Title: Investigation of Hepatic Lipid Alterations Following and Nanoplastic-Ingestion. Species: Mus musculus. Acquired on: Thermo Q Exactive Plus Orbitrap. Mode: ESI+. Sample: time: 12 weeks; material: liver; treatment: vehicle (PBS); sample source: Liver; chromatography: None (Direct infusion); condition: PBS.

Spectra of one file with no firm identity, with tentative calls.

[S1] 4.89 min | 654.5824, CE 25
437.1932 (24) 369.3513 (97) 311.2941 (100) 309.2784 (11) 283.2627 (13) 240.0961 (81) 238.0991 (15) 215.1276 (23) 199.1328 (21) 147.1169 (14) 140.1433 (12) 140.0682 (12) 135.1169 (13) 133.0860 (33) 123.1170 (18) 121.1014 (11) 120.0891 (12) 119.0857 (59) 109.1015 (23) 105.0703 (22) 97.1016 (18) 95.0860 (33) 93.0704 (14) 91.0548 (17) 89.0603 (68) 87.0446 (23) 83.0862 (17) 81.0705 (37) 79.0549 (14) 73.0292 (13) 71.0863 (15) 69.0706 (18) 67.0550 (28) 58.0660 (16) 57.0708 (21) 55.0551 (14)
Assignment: Small ions: 109.1015 C8H13+, 105.0703 C8H9+, 97.1016 C7H13+, 95.0860 C7H11+, 93.0704 C7H9+, 91.0548 C7H7+, 89.0603 C4H9O2+, 87.0446 C4H7O2+, 83.0862 C6H11+, 81.0705 C6H9+, 79.0549 C6H7+, 73.0292 C3H5O2+, 71.0863 C5H11+, 69.0706 C5H9+, 67.0550 C5H7+.

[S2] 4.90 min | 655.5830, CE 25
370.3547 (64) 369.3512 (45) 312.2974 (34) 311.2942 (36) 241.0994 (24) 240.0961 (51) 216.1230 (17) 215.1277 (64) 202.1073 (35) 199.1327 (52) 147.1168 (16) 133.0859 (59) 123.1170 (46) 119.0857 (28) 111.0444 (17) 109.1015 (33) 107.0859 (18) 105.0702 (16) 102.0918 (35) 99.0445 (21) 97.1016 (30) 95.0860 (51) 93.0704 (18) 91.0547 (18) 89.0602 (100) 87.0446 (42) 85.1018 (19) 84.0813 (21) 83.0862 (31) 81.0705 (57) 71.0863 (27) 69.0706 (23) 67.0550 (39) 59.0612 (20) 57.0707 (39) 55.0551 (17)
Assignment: Small ions: 111.0444 C6H7O2+, 109.1015 C8H13+, 107.0859 C8H11+, 105.0702 C8H9+, 102.0918 C5H12NO+, 99.0445 C5H7O2+, 97.1016 C7H13+, 95.0860 C7H11+, 93.0704 C7H9+, 91.0547 C7H7+, 89.0602 C4H9O2+, 87.0446 C4H7O2+, 85.1018 C6H13+, 84.0813 C5H10N+, 83.0862 C6H11+, 81.0705 C6H9+, 71.0863 C5H11+, 69.0706 C5H9+, 67.0550 C5H7+, 59.0612 C2H7N2+, 57.0707 C4H9+.

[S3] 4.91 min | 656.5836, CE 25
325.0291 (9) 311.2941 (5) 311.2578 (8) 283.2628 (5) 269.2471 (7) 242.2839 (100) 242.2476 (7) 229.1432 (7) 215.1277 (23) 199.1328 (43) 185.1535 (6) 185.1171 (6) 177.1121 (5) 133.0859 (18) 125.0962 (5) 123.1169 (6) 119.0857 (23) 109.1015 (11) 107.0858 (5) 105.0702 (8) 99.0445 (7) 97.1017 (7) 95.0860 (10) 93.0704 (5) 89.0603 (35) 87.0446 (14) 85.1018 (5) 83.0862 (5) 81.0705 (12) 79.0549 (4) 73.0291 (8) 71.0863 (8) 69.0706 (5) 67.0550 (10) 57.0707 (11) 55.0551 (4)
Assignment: Ion formula probably C39H78NO6+. Another ion of the same compound would help confirm this.

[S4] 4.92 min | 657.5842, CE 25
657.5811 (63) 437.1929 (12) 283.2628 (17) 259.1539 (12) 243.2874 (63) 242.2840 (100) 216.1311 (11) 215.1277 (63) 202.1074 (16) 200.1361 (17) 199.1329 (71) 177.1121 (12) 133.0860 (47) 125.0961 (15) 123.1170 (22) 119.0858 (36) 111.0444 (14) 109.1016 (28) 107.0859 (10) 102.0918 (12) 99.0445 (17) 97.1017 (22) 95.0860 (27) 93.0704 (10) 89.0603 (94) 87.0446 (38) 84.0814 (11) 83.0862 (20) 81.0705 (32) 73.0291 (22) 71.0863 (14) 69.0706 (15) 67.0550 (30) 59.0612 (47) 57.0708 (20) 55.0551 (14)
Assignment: Small ions: 111.0444 C6H7O2+, 109.1016 C8H13+, 107.0859 C8H11+, 102.0918 C5H12NO+, 99.0445 C5H7O2+, 97.1017 C7H13+, 95.0860 C7H11+, 93.0704 C7H9+, 89.0603 C4H9O2+, 87.0446 C4H7O2+, 84.0814 C5H10N+, 83.0862 C6H11+, 81.0705 C6H9+, 73.0291 C3H5O2+, 71.0863 C5H11+, 69.0706 C5H9+, 67.0550 C5H7+, 59.0612 C2H7N2+.

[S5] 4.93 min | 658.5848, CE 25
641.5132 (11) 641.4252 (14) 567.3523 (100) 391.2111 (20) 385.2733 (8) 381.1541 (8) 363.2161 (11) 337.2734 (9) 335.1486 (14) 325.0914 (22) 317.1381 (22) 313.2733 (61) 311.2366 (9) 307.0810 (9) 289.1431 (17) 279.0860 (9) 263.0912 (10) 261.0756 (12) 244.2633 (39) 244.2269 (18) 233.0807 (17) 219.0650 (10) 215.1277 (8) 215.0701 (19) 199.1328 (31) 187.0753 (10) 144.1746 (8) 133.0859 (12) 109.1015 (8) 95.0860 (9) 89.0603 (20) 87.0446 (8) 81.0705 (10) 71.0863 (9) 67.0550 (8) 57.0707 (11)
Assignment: Small ions: 109.1015 C8H13+, 95.0860 C7H11+, 89.0603 C4H9O2+, 87.0446 C4H7O2+, 81.0705 C6H9+, 71.0863 C5H11+, 67.0550 C5H7+, 57.0707 C4H9+.

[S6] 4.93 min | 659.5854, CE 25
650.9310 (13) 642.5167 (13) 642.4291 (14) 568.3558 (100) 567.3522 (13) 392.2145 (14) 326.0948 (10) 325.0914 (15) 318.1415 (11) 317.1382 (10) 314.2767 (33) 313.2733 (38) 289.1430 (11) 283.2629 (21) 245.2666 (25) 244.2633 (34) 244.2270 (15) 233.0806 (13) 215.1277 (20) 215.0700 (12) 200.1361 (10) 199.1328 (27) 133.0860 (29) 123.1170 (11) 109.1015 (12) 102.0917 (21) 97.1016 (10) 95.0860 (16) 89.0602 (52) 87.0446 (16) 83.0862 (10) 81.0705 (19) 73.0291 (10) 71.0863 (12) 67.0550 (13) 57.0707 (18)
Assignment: Small ions: 109.1015 C8H13+, 102.0917 C5H12NO+, 97.1016 C7H13+, 95.0860 C7H11+, 89.0602 C4H9O2+, 87.0446 C4H7O2+, 83.0862 C6H11+, 81.0705 C6H9+, 73.0291 C3H5O2+, 71.0863 C5H11+, 67.0550 C5H7+, 57.0707 C4H9+.

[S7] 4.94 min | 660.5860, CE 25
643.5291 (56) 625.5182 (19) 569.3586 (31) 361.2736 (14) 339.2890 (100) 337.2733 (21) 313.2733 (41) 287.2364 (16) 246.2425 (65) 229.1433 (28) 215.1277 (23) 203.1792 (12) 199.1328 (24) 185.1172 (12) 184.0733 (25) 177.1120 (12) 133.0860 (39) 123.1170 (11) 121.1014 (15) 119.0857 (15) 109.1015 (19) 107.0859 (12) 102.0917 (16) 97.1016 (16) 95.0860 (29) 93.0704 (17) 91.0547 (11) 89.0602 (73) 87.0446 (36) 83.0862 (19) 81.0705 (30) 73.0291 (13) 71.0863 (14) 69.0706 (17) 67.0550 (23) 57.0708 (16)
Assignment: Small ions: 109.1015 C8H13+, 107.0859 C8H11+, 102.0917 C5H12NO+, 97.1016 C7H13+, 95.0860 C7H11+, 93.0704 C7H9+, 91.0547 C7H7+, 89.0602 C4H9O2+, 87.0446 C4H7O2+, 83.0862 C6H11+, 81.0705 C6H9+, 73.0291 C3H5O2+, 71.0863 C5H11+, 69.0706 C5H9+, 67.0550 C5H7+, 57.0708 C4H9+.

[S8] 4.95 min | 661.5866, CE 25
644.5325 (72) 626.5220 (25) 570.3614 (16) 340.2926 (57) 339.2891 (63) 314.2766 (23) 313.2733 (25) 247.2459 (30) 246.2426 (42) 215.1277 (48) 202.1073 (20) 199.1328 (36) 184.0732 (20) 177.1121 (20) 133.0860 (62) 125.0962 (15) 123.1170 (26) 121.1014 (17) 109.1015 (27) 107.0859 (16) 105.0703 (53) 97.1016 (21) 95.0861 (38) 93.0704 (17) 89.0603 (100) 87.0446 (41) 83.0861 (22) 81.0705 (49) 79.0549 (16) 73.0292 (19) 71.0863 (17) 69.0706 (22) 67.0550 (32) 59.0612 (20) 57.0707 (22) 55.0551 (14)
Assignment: Small ions: 109.1015 C8H13+, 107.0859 C8H11+, 105.0703 C8H9+, 97.1016 C7H13+, 95.0861 C7H11+, 93.0704 C7H9+, 89.0603 C4H9O2+, 87.0446 C4H7O2+, 83.0861 C6H11+, 81.0705 C6H9+, 79.0549 C6H7+, 73.0292 C3H5O2+, 71.0863 C5H11+, 69.0706 C5H9+, 67.0550 C5H7+, 59.0612 C2H7N2+, 57.0707 C4H9+.
